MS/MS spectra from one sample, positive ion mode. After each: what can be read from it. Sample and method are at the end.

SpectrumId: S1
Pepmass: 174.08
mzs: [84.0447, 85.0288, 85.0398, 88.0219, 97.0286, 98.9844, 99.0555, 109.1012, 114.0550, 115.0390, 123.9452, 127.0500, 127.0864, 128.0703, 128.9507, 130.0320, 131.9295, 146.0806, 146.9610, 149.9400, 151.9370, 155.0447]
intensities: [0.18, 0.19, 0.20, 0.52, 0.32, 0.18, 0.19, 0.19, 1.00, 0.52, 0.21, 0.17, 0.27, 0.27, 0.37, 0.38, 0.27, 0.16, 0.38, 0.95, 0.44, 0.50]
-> By mass alone: 109.1012 C8H13+. No formula scored well. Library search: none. RT = 186 s

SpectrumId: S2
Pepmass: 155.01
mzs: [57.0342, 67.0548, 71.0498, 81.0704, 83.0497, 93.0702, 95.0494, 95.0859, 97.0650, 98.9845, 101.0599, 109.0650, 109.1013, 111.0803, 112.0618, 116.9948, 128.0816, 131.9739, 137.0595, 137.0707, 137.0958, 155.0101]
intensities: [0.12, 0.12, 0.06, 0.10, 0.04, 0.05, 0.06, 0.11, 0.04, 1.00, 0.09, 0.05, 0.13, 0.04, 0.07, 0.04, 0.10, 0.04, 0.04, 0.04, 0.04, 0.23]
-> By mass alone: 71.0498 C4H7O+, 57.0342 C3H5O+. No formula scored well. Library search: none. RT = 181 s

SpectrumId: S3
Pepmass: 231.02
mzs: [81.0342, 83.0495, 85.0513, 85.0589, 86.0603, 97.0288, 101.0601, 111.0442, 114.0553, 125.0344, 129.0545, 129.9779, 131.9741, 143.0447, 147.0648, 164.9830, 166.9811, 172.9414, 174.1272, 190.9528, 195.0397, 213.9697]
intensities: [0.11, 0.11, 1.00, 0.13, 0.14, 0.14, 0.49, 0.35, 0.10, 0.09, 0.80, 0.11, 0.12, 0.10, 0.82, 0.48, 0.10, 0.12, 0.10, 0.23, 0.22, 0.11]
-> By mass alone: 125.0344 C5H5N2O2+. No formula scored well. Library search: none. RT = 196 s

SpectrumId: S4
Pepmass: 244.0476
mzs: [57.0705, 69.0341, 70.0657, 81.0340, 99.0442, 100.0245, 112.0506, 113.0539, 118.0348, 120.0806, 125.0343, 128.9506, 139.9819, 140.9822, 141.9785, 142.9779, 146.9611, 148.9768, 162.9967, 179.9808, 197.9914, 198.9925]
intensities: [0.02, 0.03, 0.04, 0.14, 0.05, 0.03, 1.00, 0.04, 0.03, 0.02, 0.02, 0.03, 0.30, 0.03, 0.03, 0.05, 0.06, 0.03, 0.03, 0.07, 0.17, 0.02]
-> By mass alone: 112.0506 C4H6N3O+, 99.0442 C5H7O2+, 81.0340 C5H5O+. No formula scored well. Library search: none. RT = 201 s

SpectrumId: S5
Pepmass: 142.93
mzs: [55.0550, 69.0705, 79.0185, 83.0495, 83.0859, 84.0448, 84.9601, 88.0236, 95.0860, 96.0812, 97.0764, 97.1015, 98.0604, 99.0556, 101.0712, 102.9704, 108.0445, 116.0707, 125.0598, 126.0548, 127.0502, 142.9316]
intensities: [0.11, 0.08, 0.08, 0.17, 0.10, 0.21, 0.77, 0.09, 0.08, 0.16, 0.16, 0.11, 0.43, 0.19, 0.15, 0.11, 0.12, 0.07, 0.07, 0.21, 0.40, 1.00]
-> No formula scored well. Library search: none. RT = 182 s

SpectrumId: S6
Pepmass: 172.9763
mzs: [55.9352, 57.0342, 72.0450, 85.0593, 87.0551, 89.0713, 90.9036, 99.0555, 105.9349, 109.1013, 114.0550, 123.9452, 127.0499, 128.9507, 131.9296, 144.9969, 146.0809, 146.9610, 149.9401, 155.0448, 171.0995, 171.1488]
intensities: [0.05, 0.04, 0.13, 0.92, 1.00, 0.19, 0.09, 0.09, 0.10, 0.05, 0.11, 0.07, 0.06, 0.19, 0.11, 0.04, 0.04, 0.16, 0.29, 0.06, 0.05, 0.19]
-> No formula scored well. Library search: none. RT = 190 s

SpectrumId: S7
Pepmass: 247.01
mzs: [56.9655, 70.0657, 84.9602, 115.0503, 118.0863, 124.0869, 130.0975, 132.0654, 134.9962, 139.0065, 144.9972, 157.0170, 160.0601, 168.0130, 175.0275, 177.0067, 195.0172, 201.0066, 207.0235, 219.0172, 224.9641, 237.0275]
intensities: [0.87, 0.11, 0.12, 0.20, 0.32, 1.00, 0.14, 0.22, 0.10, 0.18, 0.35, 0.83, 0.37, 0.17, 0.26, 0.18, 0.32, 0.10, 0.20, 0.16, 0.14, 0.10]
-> By mass alone: 115.0503 C4H7N2O2+. No formula scored well. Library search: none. RT = 194 s

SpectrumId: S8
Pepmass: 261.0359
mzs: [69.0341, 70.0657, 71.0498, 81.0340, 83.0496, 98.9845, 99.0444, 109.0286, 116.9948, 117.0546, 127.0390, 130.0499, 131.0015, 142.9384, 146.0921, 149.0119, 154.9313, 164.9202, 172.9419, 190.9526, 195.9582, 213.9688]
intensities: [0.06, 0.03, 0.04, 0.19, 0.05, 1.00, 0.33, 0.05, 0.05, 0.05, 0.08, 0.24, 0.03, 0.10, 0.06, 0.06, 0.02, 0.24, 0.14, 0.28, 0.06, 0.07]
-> By mass alone: 130.0499 C5H8NO3+, 127.0390 C6H7O3+, 117.0546 C5H9O3+, 109.0286 C6H5O2+, 99.0444 C5H7O2+, 83.0496 C5H7O+, 81.0340 C5H5O+, 69.0341 C4H5O+. No formula scored well. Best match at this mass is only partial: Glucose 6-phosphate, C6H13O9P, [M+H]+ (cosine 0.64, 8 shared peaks). RT = 181 s

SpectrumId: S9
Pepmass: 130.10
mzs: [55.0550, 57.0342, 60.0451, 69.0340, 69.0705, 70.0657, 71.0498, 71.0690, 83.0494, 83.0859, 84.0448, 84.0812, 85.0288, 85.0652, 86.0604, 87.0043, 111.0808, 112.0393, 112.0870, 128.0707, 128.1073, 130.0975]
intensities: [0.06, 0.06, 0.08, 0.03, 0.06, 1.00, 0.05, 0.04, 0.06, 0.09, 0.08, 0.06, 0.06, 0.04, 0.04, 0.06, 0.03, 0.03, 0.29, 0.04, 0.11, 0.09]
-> By mass alone: 83.0859 C6H11+, 71.0498 C4H7O+, 70.0657 C4H8N+, 69.0705 C5H9+, 60.0451 C2H6NO+, 57.0342 C3H5O+. Possible markers: 70.0657 (proline immonium). No formula scored well. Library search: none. RT = 180 s

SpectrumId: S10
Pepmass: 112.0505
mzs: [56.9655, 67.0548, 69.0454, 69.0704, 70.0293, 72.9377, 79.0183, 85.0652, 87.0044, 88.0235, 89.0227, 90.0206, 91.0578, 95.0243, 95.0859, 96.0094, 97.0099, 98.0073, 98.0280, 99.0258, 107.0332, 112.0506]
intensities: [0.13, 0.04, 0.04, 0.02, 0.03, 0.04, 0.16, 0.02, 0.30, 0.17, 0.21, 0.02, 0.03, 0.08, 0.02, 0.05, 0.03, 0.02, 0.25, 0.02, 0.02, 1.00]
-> By mass alone: 95.0243 C4H3N2O+, 70.0293 C3H4NO+, 69.0454 C3H5N2+, 67.0548 C5H7+. No formula scored well. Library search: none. RT = 206 s

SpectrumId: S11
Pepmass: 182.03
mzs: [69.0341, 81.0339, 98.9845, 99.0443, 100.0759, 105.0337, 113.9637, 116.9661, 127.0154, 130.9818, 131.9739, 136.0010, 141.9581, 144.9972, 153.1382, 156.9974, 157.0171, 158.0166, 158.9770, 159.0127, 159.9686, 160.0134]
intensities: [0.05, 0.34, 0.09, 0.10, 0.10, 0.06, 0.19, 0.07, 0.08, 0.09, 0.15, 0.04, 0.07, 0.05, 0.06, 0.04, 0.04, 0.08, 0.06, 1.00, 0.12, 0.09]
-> No formula scored well. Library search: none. RT = 190 s

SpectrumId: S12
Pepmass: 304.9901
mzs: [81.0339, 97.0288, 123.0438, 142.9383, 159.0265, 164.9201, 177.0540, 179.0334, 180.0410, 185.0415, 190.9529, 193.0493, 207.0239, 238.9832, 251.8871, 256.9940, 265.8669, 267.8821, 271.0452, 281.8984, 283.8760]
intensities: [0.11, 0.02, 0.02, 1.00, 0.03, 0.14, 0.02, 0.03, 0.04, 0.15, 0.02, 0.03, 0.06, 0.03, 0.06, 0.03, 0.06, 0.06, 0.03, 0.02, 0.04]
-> By mass alone: 81.0339 C5H5O+. No formula scored well. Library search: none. RT = 196 s

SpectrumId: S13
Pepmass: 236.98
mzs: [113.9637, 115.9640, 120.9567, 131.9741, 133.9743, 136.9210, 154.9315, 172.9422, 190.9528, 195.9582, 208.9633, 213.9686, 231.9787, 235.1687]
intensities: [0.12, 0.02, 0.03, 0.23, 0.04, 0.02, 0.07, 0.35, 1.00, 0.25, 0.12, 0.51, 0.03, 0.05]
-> Likely inorganic or metal-containing ion. RT = 198 s

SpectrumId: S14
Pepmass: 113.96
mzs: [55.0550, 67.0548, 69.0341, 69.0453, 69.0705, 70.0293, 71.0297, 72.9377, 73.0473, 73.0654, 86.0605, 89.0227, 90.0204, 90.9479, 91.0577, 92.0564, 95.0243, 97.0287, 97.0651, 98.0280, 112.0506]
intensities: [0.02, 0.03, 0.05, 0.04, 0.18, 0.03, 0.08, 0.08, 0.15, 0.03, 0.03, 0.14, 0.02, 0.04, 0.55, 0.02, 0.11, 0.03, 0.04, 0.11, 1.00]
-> No formula scored well. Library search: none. RT = 207 s

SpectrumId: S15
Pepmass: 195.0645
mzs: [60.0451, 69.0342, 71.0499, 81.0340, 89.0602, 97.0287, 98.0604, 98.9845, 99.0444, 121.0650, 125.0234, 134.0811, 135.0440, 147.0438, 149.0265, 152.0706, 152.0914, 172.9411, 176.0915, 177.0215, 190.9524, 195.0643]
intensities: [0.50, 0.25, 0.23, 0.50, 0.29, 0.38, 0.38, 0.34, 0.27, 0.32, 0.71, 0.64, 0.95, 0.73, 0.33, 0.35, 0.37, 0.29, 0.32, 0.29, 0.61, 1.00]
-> By mass alone: 134.0811 C5H12NO3+, 125.0234 C6H5O3+, 121.0650 C8H9O+, 99.0444 C5H7O2+, 97.0287 C5H5O2+, 89.0602 C4H9O2+, 81.0340 C5H5O+, 71.0499 C4H7O+, 69.0342 C4H5O+, 60.0451 C2H6NO+. Possible markers: 89.0602 (polyethylene glycol unit). No formula scored well. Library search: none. RT = 183 s

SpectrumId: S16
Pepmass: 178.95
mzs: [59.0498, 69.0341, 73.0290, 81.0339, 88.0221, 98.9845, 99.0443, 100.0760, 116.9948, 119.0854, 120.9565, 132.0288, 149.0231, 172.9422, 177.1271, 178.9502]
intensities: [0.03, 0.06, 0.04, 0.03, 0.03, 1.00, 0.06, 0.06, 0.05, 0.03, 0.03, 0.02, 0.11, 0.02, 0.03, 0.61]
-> No formula scored well. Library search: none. RT = 198 s

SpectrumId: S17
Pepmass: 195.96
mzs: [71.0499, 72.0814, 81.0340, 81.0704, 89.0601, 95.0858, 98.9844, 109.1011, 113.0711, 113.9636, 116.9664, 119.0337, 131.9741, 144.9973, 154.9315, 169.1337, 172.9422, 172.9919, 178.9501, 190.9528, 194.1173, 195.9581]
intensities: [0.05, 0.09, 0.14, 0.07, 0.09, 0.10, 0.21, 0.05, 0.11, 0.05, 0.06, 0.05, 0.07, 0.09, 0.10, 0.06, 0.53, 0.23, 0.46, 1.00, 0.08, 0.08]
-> No formula scored well. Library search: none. RT = 198 s

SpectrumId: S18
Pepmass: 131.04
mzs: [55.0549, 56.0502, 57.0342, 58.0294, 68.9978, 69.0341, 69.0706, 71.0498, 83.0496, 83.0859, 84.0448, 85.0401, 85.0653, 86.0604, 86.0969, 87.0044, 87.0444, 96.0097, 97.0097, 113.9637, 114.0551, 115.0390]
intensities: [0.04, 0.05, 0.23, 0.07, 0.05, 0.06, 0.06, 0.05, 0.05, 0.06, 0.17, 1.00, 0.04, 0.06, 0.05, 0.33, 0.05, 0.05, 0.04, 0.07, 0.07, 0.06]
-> By mass alone: 86.0604 C4H8NO+, 84.0448 C4H6NO+, 71.0498 C4H7O+, 69.0706 C5H9+, 69.0341 C4H5O+, 58.0294 C2H4NO+, 57.0342 C3H5O+. Possible markers: 84.0448 (glutamate or glutamine fragment). No formula scored well. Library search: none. RT = 199 s

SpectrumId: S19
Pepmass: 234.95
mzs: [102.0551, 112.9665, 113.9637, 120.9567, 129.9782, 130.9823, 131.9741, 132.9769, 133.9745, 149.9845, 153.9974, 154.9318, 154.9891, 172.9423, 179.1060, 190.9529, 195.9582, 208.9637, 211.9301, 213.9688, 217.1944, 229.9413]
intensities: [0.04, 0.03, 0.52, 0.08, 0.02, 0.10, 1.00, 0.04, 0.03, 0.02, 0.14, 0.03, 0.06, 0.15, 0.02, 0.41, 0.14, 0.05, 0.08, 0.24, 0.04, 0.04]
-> Likely inorganic or metal-containing ion. RT = 199 s

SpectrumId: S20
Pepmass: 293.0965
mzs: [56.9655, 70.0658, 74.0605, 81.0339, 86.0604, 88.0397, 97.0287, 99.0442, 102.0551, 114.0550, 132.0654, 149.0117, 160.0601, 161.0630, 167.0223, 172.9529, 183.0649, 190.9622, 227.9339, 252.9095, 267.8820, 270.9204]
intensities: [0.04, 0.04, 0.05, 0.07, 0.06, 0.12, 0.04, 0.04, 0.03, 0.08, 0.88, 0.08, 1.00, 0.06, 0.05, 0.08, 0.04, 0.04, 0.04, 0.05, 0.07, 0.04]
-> By mass alone: 132.0654 C5H10NO3+, 114.0550 C5H8NO2+, 88.0397 C3H6NO2+, 86.0604 C4H8NO+, 81.0339 C5H5O+. No formula scored well. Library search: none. RT = 193 s

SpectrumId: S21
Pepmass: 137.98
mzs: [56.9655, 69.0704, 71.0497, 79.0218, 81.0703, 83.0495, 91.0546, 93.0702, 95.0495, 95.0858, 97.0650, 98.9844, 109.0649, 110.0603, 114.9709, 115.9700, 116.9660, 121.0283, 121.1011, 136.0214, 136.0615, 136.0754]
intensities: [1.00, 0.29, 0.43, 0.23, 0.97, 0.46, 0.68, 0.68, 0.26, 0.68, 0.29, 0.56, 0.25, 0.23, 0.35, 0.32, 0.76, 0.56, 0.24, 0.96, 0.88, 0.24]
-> No formula scored well. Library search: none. RT = 201 s

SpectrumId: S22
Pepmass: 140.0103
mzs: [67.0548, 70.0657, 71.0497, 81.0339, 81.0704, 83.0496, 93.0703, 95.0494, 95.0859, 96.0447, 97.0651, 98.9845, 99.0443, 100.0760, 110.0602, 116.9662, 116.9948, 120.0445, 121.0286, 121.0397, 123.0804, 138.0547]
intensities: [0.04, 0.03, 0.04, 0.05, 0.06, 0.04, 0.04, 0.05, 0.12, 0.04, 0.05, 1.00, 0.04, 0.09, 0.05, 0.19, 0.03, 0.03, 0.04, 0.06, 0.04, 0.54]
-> No formula scored well. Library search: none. RT = 183 s

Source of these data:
Organism: Nostoc punctiforme
MS platform: Q Exactive
Preparation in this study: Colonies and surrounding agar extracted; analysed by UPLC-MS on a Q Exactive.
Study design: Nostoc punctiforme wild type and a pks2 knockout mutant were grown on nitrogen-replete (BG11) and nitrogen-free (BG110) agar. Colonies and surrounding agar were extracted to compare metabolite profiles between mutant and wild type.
Extract: colony and surrounding agar
Medium: BG110 agar (no nitrogen)
Genotype: pks2 knockout
Strain: ATCC 29133 (PCC 73102)
Title: Nostoc punctiforme ATCC 29133
Accession: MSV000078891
